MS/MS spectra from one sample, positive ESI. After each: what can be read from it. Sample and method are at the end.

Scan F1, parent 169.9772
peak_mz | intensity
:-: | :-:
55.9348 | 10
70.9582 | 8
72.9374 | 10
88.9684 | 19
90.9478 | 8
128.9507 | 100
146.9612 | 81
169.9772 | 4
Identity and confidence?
Likely inorganic or metal-containing ion. Confidence 0.80. Retention 366 s.

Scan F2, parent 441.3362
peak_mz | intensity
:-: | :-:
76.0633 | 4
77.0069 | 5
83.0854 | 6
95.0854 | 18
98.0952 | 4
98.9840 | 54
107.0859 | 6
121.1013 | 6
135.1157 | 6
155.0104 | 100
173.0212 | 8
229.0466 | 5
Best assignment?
Composition C29H45O3+; not identified further. A better scan would help confirm this. Much of the strong signal is not assigned to this ion. Retention 364 s.

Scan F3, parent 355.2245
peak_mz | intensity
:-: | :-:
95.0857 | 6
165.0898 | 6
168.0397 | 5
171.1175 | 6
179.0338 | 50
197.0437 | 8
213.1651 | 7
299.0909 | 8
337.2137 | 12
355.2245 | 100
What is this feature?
Ion formula probably C21H32NaO3+. A better scan would help confirm this. Retention 363 s.

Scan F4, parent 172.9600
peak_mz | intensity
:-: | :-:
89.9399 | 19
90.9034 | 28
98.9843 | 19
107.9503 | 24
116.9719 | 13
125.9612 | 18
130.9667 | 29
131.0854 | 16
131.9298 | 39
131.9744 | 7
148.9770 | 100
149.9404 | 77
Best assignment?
Likely inorganic or metal-containing ion. Confidence 0.80. Retention 365 s.

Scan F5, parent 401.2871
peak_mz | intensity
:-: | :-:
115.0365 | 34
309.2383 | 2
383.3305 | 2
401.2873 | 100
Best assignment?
C20H42NaO6+; most likely C20H42O6 as [M+Na]+. No structure assigned. Confidence 0.85. Retention 363 s.
Fragment ions: 115.0365 C3H8NaO3+ | 401.2873 precursor

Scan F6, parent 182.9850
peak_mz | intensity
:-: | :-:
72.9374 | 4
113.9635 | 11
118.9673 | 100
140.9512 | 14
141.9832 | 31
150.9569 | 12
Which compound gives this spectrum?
Likely inorganic or metal-containing ion. Confidence 0.80. Retention 364 s.

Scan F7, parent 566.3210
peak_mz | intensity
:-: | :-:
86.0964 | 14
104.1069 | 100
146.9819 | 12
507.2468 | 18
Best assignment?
A weak lead: LPC 20:4, C28H50NO7P, [M+Na]+. Confidence 0.54. Retention 364 s.
Fragment ions: 86.0964 C5H12N+ | 104.1069 C5H14NO+ | 146.9819 C2H5NaO4P+ | 507.2468 C25H41NaO7P+ (C3H9N lost)

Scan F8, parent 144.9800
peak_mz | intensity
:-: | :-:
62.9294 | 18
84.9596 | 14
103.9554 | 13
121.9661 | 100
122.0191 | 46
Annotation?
Likely inorganic or metal-containing ion. Confidence 0.80. Retention 360 s.

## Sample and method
Organism: Rattus
MS platform: Q Exactive
Study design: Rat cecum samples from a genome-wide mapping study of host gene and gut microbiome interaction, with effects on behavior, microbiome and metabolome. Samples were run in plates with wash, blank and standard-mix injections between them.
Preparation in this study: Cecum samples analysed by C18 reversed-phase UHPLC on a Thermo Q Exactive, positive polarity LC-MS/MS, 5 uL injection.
Material: cecum
Method: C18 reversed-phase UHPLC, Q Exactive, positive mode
Study: SEED - Rat Cecum
Repository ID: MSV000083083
